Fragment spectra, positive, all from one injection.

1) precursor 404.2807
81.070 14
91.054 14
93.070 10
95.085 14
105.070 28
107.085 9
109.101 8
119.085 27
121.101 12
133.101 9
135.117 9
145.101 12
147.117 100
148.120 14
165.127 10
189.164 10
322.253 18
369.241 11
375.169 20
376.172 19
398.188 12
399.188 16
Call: Best ion formula, uncertain: C24H38NO4+. Elutes at 314 s.
Fragment ions: 81.070 C6H9+; 91.054 C7H7+; 93.070 C7H9+; 95.085 C7H11+; 105.070 C8H9+; 107.085 C8H11+; 109.101 C8H13+; 119.085 C9H11+; 121.101 C9H13+; 135.117 C10H15+; 145.101 C11H13+; 147.117 C11H15+; 165.127 C11H17O+; 189.164 C14H21+; 322.253 C23H32N+ (loss of CH6O4); 369.241 C24H33O3+ (loss of H2O + NH3)

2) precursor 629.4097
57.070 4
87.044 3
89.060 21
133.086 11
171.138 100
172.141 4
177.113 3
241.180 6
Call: [M+H]+ of C30H60O13; best candidate, uncertain: CCCCCCCC(=O)OCCOCCOCCOCCOCCOCCOCCOCCOCCOCCOCCO. Elutes at 314 s.
Chance of each structure for C30H60O13 [M+H]+: CCCCCCCC(=O)OCCOCCOCCOCCOCCOCCOCCOCCOCCOCCOCCO, p=0.67; CCCCC(CC)C(=O)OCCOCCOCCOCCOCCOCCOCCOCCOCCOCCOCCO, p=0.07; none of these, p=0.26
Fragment ions: 57.070 C4H9+; 89.060 C4H9O2+; 171.138 C10H19O2+; 241.180 C14H25O3+

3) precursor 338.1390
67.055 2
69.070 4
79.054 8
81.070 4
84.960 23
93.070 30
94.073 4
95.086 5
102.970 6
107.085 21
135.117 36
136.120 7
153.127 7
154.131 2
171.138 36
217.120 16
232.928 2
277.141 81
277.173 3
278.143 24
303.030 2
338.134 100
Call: By mass alone: 171.138 C10H19O2+, 153.127 C10H17O+, 135.117 C10H15+, 107.085 C8H11+, 95.086 C7H11+, 93.070 C7H9+, 81.070 C6H9+, 79.054 C6H7+. No confident formula. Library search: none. Elutes at 316 s.

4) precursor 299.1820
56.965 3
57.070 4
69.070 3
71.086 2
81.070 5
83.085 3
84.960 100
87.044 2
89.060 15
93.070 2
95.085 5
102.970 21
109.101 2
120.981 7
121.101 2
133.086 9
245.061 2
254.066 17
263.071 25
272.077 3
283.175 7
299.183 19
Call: By mass alone: 89.060 C4H9O2+, 81.070 C6H9+. No confident formula. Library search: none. Elutes at 323 s.

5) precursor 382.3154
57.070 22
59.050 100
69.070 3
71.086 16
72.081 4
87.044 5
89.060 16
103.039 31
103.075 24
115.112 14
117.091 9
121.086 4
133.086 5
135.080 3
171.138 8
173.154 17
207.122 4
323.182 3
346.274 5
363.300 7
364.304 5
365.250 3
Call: Best ion formula, uncertain: C19H44NO6+. Elutes at 325 s.
Fragment ions: 57.070 C4H9+; 59.050 C3H7O+; 71.086 C5H11+; 72.081 C4H10N+; 87.044 C4H7O2+; 89.060 C4H9O2+; 103.039 C4H7O3+; 103.075 C5H11O2+; 115.112 C7H15O+; 117.091 C6H13O2+; 121.086 C5H13O3+; 171.138 C10H19O2+; 173.154 C10H21O2+; 207.122 C9H19O5+ (loss of C10H25NO)

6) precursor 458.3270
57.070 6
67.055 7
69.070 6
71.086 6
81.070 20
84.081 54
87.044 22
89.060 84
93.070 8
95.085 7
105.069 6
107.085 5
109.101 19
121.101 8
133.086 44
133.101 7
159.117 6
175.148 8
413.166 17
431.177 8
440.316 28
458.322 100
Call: Neutral losses: H2O to 440.316. By mass alone: 159.117 C12H15+, 121.101 C9H13+, 109.101 C8H13+, 107.085 C8H11+, 105.069 C8H9+, 95.085 C7H11+, 93.070 C7H9+, 89.060 C4H9O2+, 87.044 C4H7O2+, 84.081 C5H10N+, 81.070 C6H9+, 71.086 C5H11+, 69.070 C5H9+, 67.055 C5H7+, 57.070 C4H9+. No confident formula. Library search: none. Elutes at 345 s.

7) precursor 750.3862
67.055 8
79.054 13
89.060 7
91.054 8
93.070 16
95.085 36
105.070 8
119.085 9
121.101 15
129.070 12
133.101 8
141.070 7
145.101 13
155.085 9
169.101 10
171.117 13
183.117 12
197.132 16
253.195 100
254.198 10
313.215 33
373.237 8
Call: By mass alone: 171.117 C13H15+, 169.101 C13H13+, 155.085 C12H11+, 145.101 C11H13+, 141.070 C11H9+, 129.070 C10H9+, 121.101 C9H13+, 119.085 C9H11+, 105.070 C8H9+, 95.085 C7H11+, 93.070 C7H9+, 91.054 C7H7+, 89.060 C4H9O2+, 79.054 C6H7+, 67.055 C5H7+. No confident formula. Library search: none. Elutes at 371 s.

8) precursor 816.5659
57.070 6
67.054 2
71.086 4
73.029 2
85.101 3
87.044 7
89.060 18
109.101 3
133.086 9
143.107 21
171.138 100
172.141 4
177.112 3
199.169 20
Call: Tentatively CCCCCCCC(=O)OCCOCCOCCOCCOCCOCCOCCOCCOCCOCCOCCOCCOC(=O)CCCCCCC or a related isomer (C40H78O15, [M+NH4]+). Elutes at 439 s.
Chance of each structure for C40H78O15 [M+NH4]+: CCCCCCCC(=O)OCCOCCOCCOCCOCCOCCOCCOCCOCCOCCOCCOCCOC(=O)CCCCCCC, p=0.43; CCCCCCCCCC(=O)OCCOCCOCCOCCOCCOCCOCCOCCOCCOCCOCCOCCOC(=O)CCCCC, p=0.12; CCCCC(CC)C(=O)OCCOCCOCCOCCOCCOCCOCCOCCOCCOCCOCCOCCOC(=O)C(CC)CCCC, p=0.11; CCCCCCCC(=O)OCCOCCOCCOCCOCCOCCOCCOCCOCCOCCOCCOCCOC(=O)C(CC)CCCC, p=0.09; none of these, p=0.25
Fragment ions: 57.070 C4H9+; 71.086 C5H11+; 87.044 C4H7O2+; 89.060 C4H9O2+; 143.107 C8H15O2+; 171.138 C10H19O2+; 199.169 C12H23O2+

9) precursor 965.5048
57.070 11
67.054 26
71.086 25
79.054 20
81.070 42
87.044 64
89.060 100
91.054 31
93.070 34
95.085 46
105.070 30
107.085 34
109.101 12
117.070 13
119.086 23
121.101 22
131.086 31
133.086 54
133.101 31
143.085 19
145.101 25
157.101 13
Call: By mass alone: 157.101 C12H13+, 145.101 C11H13+, 143.085 C11H11+, 131.086 C10H11+, 121.101 C9H13+, 119.086 C9H11+, 117.070 C9H9+, 109.101 C8H13+, 107.085 C8H11+, 105.070 C8H9+, 95.085 C7H11+, 93.070 C7H9+, 91.054 C7H7+, 89.060 C4H9O2+, 87.044 C4H7O2+, 81.070 C6H9+, 79.054 C6H7+, 71.086 C5H11+, 67.054 C5H7+, 57.070 C4H9+. No confident formula. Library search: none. Elutes at 449 s.

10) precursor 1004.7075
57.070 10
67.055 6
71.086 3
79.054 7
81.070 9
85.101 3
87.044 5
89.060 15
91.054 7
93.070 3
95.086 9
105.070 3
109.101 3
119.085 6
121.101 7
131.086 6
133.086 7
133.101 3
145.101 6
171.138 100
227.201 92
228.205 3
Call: By mass alone: 171.138 C10H19O2+, 145.101 C11H13+, 131.086 C10H11+, 121.101 C9H13+, 119.085 C9H11+, 95.086 C7H11+, 91.054 C7H7+, 89.060 C4H9O2+, 87.044 C4H7O2+, 81.070 C6H9+, 79.054 C6H7+, 67.055 C5H7+, 57.070 C4H9+. No confident formula. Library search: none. Elutes at 494 s.

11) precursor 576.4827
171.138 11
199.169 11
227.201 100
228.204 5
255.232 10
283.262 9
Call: Tentatively CCCCCCCCCCCC(=O)OCCOCCOCCOCCOC(=O)CCCCCCCCCCC or a related isomer (C32H62O7, [M+NH4]+). Elutes at 569 s.
Chance of each structure for C32H62O7 [M+NH4]+: CCCCCCCCCCCC(=O)OCCOCCOCCOCCOC(=O)CCCCCCCCCCC, p=0.64; none of these, p=0.36
Fragment ions: 171.138 C10H19O2+; 199.169 C12H23O2+; 227.201 C14H27O2+; 255.232 C16H31O2+; 283.262 C18H35O2+

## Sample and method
Species: Homo sapiens
Instrument: Q Exactive
Study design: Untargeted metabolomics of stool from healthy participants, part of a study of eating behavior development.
Material: stool
Method: C18 RP-UHPLC, Q Exactive, positive mode
Clinical group: healthy
Extract: ethanol-water (9:1)
Data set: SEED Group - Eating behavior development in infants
